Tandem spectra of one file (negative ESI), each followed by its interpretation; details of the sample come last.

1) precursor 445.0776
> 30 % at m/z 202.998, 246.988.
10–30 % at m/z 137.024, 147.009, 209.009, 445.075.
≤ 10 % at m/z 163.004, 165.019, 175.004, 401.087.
Likely formula C21H18O11 ([M-H]-, ion C21H17O11-). Estimated probability 0.84. Energy setting: 27.5.
Annotated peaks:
  445.075 = C21H17O11- (precursor)
  401.087 = C20H17O9- (CO2 lost)
  209.009 = C9H5O6-
  165.019 = C8H5O4-
  137.024 = C7H5O3-

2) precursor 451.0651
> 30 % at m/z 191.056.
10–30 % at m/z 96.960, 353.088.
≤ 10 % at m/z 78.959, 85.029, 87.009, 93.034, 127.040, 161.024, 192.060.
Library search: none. No formula scored well. Mass differences fit H3PO4 to 353.088. Low-mass fragments fit 85.029 C4H5O2-. Energy setting: 27.5.

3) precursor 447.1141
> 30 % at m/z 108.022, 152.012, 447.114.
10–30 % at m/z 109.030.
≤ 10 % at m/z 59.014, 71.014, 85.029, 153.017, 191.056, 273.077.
[M-H]- of C18H24O13; a weak lead is O=C(O)c1cc(OC2OC(CO)C(O)C(O)C2OC2OCC(O)(CO)C2O)ccc1O or something close to it. Likely class: Organooxygen compounds. Estimated probability 0.64. Energy setting: 27.5.
Chance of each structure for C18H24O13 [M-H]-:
  O=C(O)c1cc(OC2OC(CO)C(O)C(O)C2OC2OCC(O)(CO)C2O)ccc1O (64%)
  none of these (36%)
Annotated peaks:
  447.114 = C18H23O13- (precursor)
  273.077 = C15H13O5-
  191.056 = C7H11O6-
  152.012 = C7H4O4-•
  109.030 = C6H5O2-
  108.022 = C6H4O2-•
  85.029 = C4H5O2-
  71.014 = C3H3O2-
  59.014 = C2H3O2-

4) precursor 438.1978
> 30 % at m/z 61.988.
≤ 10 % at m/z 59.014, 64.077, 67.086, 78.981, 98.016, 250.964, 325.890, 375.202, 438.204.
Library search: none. Candidate ion formulas, none certain: C18H32NO11- (73% of fragment height). Energy setting: 27.5.

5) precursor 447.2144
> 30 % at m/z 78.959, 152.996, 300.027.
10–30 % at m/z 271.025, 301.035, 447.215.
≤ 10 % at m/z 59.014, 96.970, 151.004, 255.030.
Probably LPA 18:3;O, C21H37O8P, as [M-H]-. Estimated probability 0.76. Energy setting: 27.5.
Annotated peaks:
  447.215 = C21H36O8P- (precursor)
  152.996 = C3H6O5P-
  96.970 = H2O4P-
  78.959 = O3P-
  59.014 = C2H3O2-

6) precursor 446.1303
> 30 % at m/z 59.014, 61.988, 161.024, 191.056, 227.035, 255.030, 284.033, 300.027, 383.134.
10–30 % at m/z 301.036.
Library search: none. No formula scored well. Low-mass fragments fit 59.014 C2H3O2-. Energy setting: 27.5.

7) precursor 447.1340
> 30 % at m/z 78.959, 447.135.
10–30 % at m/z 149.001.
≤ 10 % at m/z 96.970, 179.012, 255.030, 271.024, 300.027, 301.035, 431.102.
Ion formula probably C19H29O8P2-. Estimated probability 0.57. Energy setting: 27.5.
Chance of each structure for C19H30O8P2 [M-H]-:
  CC(C)(C)c1ccc(OP2(=O)OCC3(COP(=O)(O)OC3)CO2)c(C(C)(C)C)c1 (47%)
  none of these (53%)
Annotated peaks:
  447.135 = C19H29O8P2- (precursor)
  179.012 = C5H8O5P-
  149.001 = C4H6O4P-
  96.970 = H2O4P-
  78.959 = O3P-

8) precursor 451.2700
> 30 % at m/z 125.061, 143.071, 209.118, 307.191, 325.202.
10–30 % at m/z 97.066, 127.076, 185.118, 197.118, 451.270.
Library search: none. No formula scored well. Low-mass fragments fit 143.071 C7H11O3-, 125.061 C7H9O2-, 97.066 C6H9O-. Energy setting: 27.5.

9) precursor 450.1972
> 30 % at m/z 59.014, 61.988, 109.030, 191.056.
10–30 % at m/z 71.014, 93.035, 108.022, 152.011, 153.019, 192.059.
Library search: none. Candidate ion formulas, none certain: C19H32NO11- (84% of fragment height). If C19H32NO11-: peaks explained: 191.056 C7H11O6-, 153.019 C7H5O4-, 109.030 C6H5O2-, 93.035 C6H5O-, 71.014 C3H3O2-, 59.014 C2H3O2-. Energy setting: 27.5.

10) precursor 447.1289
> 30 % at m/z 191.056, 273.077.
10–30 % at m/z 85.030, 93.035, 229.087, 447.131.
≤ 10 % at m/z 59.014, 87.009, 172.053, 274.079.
[M-H]- of C22H24O10; best candidate, uncertain: O=C(OC1CC(O)(C(=O)O)CC(O)C1O)c1c(O)cc(O)cc1CCc1ccc(O)cc1. Estimated probability 0.52. Energy setting: 27.5.
Chance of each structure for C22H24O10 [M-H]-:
  O=C(OC1CC(O)(C(=O)O)CC(O)C1O)c1c(O)cc(O)cc1CCc1ccc(O)cc1 (52%)
  none of these (48%)
Annotated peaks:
  447.131 = C22H23O10- (precursor)
  273.077 = C15H13O5-
  229.087 = C14H13O3-
  191.056 = C7H11O6-
  93.035 = C6H5O-
  87.009 = C3H3O3-
  85.030 = C4H5O2-
  59.014 = C2H3O2-

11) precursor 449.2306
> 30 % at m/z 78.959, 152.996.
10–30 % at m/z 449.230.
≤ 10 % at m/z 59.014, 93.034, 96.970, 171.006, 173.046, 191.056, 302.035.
Tentatively the lipid LPA 18:2;O (C21H39O8P, [M-H]-). Estimated probability 0.93. Energy setting: 27.5.
Annotated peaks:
  449.230 = C21H38O8P- (precursor)
  171.006 = C3H8O6P-
  152.996 = C3H6O5P-
  96.970 = H2O4P-
  93.034 = C6H5O-
  78.959 = O3P-

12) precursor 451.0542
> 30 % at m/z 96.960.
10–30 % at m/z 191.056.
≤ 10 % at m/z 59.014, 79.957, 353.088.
Ion formula probably C16H19O13S-. Estimated probability 0.70. Energy setting: 27.5.
Chance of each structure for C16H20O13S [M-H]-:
  O=C(CC(OS(=O)(=O)O)c1ccc(O)c(O)c1)OC1CC(O)(C(=O)O)CC(O)C1O (in silico) (11%)
  none of these (89%)
Annotated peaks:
  191.056 = C7H11O6-
  96.960 = HO4S-

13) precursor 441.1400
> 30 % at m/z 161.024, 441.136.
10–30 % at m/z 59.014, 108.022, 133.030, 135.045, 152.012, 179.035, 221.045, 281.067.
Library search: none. No formula scored well. Low-mass fragments fit 59.014 C2H3O2-. Energy setting: 27.5.

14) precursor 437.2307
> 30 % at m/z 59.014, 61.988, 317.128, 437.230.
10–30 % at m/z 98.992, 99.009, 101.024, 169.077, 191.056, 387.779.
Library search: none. No formula scored well. Low-mass fragments fit 101.024 C4H5O3-, 99.009 C4H3O3-, 59.014 C2H3O2-. Energy setting: 27.5.

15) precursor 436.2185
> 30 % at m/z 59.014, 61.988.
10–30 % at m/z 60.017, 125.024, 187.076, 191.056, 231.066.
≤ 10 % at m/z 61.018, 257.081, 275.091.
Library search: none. No formula scored well. Low-mass fragments fit 125.024 C6H5O3-, 59.014 C2H3O2-. Energy setting: 27.5.

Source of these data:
Species named by the depositors: Nyssa sinensis
Mass spectrometer: Q Exactive
Study: Reference metabolome of Nyssa sinensis, several tissues, redundant spectra removed
